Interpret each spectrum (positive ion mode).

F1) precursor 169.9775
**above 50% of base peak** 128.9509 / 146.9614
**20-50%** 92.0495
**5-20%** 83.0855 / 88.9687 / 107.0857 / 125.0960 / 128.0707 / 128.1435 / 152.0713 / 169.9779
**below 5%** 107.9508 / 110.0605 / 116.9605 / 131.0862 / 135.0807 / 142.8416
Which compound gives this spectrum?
Likely inorganic or metal-containing ion. Confidence 0.80. tR 10.1 min.

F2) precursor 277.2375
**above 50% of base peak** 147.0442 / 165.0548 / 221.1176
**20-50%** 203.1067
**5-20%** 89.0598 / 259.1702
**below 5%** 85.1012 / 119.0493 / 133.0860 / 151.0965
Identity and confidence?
The ion is C15H33O4+. Some main peaks are unassigned, so the spectrum may be mixed. tR 10.0 min.

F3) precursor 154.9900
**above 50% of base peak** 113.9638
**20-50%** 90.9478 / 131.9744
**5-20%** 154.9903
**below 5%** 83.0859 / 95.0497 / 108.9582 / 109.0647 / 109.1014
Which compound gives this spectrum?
Likely inorganic or metal-containing ion. Confidence 0.80. tR 9.7 min.

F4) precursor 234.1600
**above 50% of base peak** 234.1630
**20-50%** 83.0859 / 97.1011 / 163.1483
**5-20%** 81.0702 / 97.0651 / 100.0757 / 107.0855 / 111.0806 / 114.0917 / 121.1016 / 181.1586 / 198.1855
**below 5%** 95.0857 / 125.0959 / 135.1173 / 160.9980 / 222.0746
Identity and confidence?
Ranked ion formulas (unconfirmed): C13H20N3O+, score 0.75. If right, neutral C13H19N3O, [M+H]+. Assuming C13H20N3O+: fragment formulas: 163.1483 C12H19+, 135.1173 C10H15+, 125.0959 C8H13O+, 121.1016 C9H13+, 114.0917 C6H12NO+, 111.0806 C7H11O+, 107.0855 C8H11+, 100.0757 C5H10NO+, 97.1011 C7H13+, 97.0651 C6H9O+, 95.0857 C7H11+, 83.0859 C6H11+, 81.0702 C6H9+. tR 9.8 min.

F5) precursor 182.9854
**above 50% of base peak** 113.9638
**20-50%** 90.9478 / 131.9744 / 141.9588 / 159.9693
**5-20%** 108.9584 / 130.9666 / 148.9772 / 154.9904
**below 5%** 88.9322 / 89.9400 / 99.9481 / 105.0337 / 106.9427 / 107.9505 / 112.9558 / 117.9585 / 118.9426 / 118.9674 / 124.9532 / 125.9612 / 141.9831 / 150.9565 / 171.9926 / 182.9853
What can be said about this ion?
Probably not a sample metabolite as such: iron adduct ion, FeC5H7N2O2+. Confidence 0.91. tR 9.7 min.

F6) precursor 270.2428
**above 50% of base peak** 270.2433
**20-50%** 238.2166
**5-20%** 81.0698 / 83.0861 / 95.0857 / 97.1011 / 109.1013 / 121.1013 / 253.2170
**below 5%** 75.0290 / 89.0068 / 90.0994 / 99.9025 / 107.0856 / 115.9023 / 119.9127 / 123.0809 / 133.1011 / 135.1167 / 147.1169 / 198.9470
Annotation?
Ion C16H32NO2+, likely [M+H]+ of C16H31NO2; structure open. Confidence 0.83. tR 10.1 min.
Assigned peaks: 270.2433: precursor | 253.2170: C16H29O2+ (NH3 lost) | 238.2166: C15H28NO+ (CH4O lost) | 147.1169: C11H15+ | 135.1167: C10H15+ | 133.1011: C10H13+ | 123.0809: C8H11O+ | 121.1013: C9H13+ | 109.1013: C8H13+ | 107.0856: C8H11+ | 97.1011: C7H13+ | 95.0857: C7H11+ | 83.0861: C6H11+ | 81.0698: C6H9+
Ranked candidates for C16H31NO2 [M+H]+: COC(=O)CCCCCCCC=CCCCCCN (in silico): 0.11 | something else: 0.89

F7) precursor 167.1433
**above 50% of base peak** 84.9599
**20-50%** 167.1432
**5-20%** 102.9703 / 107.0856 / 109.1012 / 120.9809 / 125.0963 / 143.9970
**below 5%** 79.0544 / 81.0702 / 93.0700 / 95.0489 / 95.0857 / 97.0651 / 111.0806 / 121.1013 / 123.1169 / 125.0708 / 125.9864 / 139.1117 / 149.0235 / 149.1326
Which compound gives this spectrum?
The ion is C11H19O+. Some main peaks are unassigned, so the spectrum may be mixed. tR 9.9 min.

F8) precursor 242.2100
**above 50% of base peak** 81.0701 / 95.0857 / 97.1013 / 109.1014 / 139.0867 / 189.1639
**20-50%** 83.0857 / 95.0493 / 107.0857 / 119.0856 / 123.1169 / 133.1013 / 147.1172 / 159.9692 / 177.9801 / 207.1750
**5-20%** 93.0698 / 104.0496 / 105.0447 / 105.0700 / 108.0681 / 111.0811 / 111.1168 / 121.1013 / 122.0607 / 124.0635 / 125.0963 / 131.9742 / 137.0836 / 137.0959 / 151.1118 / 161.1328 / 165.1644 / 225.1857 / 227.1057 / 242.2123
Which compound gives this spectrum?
By mass alone: 125.0963 C8H13O+, 123.1169 C9H15+, 111.1168 C8H15+, 109.1014 C8H13+, 97.1013 C7H13+, 95.0857 C7H11+, 83.0857 C6H11+, 81.0701 C6H9+. tR 9.8 min.

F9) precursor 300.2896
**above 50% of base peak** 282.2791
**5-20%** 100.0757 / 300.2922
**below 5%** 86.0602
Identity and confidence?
A weak lead: SPB 18:1;O2, C18H37NO2, [M+H]+. Confidence 0.59. tR 9.8 min.
Assigned peaks: 300.2922: precursor | 282.2791: C18H36NO+ (H2O lost) | 100.0757: C5H10NO+ | 86.0602: C4H8NO+

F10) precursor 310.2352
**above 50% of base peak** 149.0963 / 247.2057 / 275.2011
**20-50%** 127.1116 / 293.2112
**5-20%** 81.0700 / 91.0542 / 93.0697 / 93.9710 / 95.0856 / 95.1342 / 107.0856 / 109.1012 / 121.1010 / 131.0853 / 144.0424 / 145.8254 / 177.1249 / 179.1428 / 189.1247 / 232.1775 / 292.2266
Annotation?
The ion is C16H33NNaO3+. Another ion of the same compound would help confirm this. tR 9.8 min.

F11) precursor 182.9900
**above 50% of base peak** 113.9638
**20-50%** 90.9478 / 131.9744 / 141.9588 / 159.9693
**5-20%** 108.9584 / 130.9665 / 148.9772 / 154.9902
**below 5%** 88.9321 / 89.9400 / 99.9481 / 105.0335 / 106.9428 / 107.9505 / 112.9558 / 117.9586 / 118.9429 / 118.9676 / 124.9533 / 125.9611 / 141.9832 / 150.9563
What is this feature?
Likely inorganic or metal-containing ion. Confidence 0.80. tR 9.7 min.

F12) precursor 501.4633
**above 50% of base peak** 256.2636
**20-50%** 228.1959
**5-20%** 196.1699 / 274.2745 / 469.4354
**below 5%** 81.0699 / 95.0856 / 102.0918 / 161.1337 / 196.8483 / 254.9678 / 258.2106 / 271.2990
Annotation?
Ranked ion formulas (unconfirmed): C29H61N2O4+, score 0.45. tR 10.0 min.

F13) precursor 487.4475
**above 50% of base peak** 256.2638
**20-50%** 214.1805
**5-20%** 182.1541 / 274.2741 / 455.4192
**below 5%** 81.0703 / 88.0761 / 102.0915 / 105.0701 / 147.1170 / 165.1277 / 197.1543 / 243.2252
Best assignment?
Ion formula probably C28H59N2O4+. Confidence 0.60. tR 9.8 min.
Assigned peaks: 274.2741: C16H36NO2+ | 256.2638: C16H34NO+ | 214.1805: C12H24NO2+ | 182.1541: C11H20NO+ | 147.1170: C11H15+ | 102.0915: C5H12NO+

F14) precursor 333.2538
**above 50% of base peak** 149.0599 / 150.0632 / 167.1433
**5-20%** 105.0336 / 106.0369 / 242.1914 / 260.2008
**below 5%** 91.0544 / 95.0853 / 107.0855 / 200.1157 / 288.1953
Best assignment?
Precursor loses C3H9NO2 to 242.1914. By mass alone: 167.1433 C11H19O+. tR 9.9 min.

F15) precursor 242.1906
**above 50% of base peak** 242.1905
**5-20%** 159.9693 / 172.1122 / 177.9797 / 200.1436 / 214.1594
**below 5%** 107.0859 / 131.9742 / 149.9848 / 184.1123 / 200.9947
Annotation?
Precursor loses C2H4 to 214.1594, C3H6 to 200.1436. By mass alone: 172.1122 C12H14N+, 107.0859 C8H11+. tR 9.9 min.

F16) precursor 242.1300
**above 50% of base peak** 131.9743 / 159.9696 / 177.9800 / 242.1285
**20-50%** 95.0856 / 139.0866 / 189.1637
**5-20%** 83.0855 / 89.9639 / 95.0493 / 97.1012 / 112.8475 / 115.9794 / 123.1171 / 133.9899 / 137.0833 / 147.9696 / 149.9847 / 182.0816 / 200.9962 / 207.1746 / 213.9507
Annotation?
By mass alone: 123.1171 C9H15+, 97.1012 C7H13+, 95.0856 C7H11+, 95.0493 C6H7O+, 83.0855 C6H11+. tR 9.8 min.

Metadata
Source given for the study: environmental samples
MS platform: Q Exactive
Sample: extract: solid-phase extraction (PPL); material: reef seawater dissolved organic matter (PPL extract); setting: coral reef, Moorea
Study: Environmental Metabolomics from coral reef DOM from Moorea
